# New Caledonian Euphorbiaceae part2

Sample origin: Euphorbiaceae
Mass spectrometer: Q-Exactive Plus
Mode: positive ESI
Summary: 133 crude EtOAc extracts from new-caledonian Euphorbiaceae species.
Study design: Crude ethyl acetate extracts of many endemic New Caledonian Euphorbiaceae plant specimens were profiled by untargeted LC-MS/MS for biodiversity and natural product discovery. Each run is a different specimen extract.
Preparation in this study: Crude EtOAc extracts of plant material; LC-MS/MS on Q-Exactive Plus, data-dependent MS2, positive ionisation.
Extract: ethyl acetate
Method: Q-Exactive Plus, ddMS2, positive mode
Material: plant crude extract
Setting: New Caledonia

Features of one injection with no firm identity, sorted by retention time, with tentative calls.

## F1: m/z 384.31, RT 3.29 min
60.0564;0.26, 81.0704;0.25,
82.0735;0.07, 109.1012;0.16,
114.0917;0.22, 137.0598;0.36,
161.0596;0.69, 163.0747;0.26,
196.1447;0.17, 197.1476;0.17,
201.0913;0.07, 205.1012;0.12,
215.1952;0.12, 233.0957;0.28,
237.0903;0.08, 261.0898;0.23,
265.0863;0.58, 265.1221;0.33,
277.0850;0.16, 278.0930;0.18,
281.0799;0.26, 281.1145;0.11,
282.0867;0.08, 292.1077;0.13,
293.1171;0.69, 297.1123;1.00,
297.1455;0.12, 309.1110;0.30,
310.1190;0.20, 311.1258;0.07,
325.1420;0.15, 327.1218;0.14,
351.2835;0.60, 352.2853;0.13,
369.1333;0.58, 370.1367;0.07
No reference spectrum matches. Formula: undetermined. Low-mass fragments fit 114.0917 C6H12NO+, 109.1012 C8H13+, 81.0704 C6H9+.

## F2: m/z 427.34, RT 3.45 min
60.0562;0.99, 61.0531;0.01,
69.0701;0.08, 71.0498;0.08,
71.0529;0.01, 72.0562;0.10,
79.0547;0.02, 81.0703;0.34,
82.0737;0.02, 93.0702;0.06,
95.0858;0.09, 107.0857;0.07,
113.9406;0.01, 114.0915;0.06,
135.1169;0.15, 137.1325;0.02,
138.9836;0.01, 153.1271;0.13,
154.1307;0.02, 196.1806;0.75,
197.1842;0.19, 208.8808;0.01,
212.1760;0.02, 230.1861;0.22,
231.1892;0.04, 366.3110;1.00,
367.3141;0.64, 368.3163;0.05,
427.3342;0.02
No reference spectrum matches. Formula: undetermined. Low-mass fragments fit 114.0915 C6H12NO+, 107.0857 C8H11+, 95.0858 C7H11+, 93.0702 C7H9+, 81.0703 C6H9+, 72.0562 C2H6N3+, 71.0498 C4H7O+, 69.0701 C5H9+.

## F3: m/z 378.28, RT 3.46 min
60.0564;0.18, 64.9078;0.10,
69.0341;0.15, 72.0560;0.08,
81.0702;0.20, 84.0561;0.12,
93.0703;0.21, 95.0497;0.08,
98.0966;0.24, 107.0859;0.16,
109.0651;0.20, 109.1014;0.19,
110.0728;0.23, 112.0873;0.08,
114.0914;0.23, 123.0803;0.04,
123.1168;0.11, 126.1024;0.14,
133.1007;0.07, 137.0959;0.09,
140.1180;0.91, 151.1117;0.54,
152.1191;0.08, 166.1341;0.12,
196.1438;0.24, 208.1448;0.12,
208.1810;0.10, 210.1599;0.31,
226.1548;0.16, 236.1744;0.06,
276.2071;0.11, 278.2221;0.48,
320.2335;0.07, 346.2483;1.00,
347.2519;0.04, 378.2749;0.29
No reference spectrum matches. Formula: undetermined. Low-mass fragments fit 166.1341 C9H16N3+, 151.1117 C10H15O+, 140.1180 C7H14N3+, 126.1024 C6H12N3+, 123.1168 C9H15+, 114.0914 C6H12NO+, 112.0873 C5H10N3+, 109.1014 C8H13+, 109.0651 C7H9O+, 107.0859 C8H11+, 98.0966 C6H12N+, 95.0497 C6H7O+, 93.0703 C7H9+, 84.0561 C3H6N3+, 81.0702 C6H9+, 72.0560 C2H6N3+, 69.0341 C4H5O+.

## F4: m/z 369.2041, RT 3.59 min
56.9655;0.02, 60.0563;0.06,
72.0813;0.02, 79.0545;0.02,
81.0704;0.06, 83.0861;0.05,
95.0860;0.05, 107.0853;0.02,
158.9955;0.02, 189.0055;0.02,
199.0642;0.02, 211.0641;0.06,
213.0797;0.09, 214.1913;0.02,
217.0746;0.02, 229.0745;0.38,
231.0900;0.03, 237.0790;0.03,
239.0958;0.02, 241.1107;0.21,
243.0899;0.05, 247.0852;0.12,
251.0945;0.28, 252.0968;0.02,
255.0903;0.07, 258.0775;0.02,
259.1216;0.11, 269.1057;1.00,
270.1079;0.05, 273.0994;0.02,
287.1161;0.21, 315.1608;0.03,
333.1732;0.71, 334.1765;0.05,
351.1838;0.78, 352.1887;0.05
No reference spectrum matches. Formula: undetermined. Low-mass fragments fit 83.0861 C6H11+, 81.0704 C6H9+.

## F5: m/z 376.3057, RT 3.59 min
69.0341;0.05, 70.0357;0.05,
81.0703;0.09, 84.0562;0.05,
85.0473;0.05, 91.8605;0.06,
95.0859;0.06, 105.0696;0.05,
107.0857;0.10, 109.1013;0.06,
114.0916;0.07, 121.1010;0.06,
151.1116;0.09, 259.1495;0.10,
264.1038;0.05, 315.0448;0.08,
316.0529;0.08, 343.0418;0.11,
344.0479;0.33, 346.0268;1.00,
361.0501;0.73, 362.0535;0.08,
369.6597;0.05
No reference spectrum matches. Formula: undetermined. Low-mass fragments fit 151.1116 C10H15O+, 114.0916 C6H12NO+, 109.1013 C8H13+, 107.0857 C8H11+, 105.0696 C8H9+, 95.0859 C7H11+, 84.0562 C3H6N3+, 81.0703 C6H9+, 69.0341 C4H5O+.

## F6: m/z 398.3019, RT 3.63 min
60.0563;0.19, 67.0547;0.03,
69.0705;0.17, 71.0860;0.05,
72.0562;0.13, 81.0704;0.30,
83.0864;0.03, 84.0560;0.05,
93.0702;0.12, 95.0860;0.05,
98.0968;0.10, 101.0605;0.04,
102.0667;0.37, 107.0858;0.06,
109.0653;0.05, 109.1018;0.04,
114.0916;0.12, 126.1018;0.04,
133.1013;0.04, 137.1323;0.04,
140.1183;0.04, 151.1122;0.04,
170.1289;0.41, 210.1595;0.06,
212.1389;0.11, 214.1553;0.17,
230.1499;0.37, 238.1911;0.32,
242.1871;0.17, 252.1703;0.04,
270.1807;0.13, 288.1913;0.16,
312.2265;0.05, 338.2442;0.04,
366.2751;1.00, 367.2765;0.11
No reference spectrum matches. Formula: undetermined. Low-mass fragments fit 170.1289 C8H16N3O+, 114.0916 C6H12NO+, 107.0858 C8H11+, 102.0667 C3H8N3O+, 98.0968 C6H12N+, 95.0860 C7H11+, 93.0702 C7H9+, 81.0704 C6H9+, 69.0705 C5H9+.

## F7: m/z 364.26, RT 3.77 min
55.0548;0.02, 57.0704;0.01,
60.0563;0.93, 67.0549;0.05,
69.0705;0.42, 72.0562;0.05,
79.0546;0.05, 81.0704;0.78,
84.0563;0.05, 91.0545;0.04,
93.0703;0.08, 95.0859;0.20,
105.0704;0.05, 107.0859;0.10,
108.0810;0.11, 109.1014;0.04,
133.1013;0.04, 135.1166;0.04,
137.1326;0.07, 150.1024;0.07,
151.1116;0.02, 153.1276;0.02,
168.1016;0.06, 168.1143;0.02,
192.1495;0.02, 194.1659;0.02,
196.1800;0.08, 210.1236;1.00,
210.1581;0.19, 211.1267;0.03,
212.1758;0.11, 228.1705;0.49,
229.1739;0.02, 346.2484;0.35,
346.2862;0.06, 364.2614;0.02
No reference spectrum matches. Formula: undetermined. Low-mass fragments fit 150.1024 C8H12N3+, 137.1326 C10H17+, 108.0810 C7H10N+, 107.0859 C8H11+, 95.0859 C7H11+, 93.0703 C7H9+, 81.0704 C6H9+, 72.0562 C2H6N3+, 69.0705 C5H9+, 67.0549 C5H7+.

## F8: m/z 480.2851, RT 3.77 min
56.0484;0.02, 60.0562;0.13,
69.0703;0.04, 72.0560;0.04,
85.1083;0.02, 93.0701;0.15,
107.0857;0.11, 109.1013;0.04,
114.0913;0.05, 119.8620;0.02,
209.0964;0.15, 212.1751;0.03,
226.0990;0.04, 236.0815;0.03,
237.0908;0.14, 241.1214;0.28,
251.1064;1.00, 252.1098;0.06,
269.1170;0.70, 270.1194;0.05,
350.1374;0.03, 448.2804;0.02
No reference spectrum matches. Formula: undetermined. Low-mass fragments fit 107.0857 C8H11+, 93.0701 C7H9+.

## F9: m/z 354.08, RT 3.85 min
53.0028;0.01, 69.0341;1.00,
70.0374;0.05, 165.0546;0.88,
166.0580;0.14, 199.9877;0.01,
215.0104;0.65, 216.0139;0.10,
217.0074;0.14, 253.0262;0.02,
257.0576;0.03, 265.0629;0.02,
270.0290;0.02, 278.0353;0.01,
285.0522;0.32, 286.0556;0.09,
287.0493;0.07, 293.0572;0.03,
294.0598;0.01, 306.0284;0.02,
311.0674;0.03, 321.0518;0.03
Likely calcium adduct ion: CaC15H22O5S+. Estimated probability 0.50.

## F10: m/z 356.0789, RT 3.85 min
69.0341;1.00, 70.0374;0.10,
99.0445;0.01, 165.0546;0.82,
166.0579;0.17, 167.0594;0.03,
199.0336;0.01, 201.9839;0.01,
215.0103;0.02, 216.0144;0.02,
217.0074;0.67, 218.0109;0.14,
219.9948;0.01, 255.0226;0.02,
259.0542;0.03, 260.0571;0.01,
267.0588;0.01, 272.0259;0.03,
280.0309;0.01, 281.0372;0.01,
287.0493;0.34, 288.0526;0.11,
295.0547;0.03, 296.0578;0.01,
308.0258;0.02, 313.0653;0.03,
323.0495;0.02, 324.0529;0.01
Likely metal adduct ion. Estimated probability 0.51.

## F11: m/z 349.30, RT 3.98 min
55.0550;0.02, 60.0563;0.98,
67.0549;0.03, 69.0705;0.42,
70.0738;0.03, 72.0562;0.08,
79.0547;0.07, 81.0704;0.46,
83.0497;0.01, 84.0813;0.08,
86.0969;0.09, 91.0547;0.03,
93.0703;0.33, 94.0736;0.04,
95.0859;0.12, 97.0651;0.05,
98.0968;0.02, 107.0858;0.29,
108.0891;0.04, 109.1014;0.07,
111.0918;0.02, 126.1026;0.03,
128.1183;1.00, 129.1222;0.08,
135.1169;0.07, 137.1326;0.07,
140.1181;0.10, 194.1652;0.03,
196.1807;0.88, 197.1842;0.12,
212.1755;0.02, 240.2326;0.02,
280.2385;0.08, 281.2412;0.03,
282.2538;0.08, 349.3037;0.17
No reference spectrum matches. Formula: undetermined. Low-mass fragments fit 140.1181 C7H14N3+, 137.1326 C10H17+, 128.1183 C6H14N3+, 109.1014 C8H13+, 107.0858 C8H11+, 95.0859 C7H11+, 93.0703 C7H9+, 86.0969 C5H12N+, 84.0813 C5H10N+, 81.0704 C6H9+, 79.0547 C6H7+, 72.0562 C2H6N3+, 69.0705 C5H9+.

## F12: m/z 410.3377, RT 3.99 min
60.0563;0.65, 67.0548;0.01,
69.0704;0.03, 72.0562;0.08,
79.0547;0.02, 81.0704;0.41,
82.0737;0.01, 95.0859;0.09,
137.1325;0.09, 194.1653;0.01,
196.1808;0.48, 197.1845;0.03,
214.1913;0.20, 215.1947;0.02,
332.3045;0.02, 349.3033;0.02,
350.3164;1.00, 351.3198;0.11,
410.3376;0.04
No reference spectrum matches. Formula: undetermined. Low-mass fragments fit 137.1325 C10H17+, 95.0859 C7H11+, 81.0704 C6H9+, 72.0562 C2H6N3+.

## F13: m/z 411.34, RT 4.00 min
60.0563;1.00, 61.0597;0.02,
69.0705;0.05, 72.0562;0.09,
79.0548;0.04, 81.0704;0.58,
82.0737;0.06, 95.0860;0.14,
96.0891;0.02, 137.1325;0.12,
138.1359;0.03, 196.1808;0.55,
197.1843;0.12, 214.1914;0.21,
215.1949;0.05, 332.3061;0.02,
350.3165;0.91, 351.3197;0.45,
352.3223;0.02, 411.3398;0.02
Tentative composition C23H44N3O3+. What was isolated is the M+1 isotope of that ion. Estimated probability 0.73.

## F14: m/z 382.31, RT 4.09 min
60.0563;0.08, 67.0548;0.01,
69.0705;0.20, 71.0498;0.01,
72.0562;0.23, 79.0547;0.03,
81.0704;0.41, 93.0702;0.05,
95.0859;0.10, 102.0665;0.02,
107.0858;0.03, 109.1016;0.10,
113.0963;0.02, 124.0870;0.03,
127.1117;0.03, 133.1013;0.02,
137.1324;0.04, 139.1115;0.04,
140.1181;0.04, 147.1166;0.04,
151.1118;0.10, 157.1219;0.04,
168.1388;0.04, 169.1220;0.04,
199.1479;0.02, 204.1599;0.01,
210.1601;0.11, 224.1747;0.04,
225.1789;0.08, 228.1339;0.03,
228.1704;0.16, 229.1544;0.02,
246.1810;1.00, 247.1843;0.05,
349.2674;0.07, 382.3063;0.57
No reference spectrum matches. Formula: undetermined. Low-mass fragments fit 151.1118 C10H15O+, 109.1016 C8H13+, 95.0859 C7H11+, 81.0704 C6H9+, 72.0562 C2H6N3+, 69.0705 C5H9+.

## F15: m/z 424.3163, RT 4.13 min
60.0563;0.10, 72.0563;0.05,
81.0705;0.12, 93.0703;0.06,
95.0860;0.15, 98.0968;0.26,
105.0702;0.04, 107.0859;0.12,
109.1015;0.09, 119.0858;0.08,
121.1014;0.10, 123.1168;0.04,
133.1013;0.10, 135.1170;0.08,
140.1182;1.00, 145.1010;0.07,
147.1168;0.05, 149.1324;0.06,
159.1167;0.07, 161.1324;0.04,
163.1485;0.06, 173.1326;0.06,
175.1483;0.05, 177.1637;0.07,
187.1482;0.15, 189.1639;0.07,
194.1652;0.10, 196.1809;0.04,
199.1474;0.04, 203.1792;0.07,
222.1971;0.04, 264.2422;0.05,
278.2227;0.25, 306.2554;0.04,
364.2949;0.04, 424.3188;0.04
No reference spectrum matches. Formula: undetermined. Low-mass fragments fit 173.1326 C13H17+, 163.1485 C12H19+, 159.1167 C12H15+, 149.1324 C11H17+, 145.1010 C11H13+, 140.1182 C7H14N3+, 133.1013 C10H13+, 119.0858 C9H11+, 109.1015 C8H13+, 107.0859 C8H11+, 98.0968 C6H12N+, 95.0860 C7H11+, 93.0703 C7H9+, 81.0705 C6H9+.
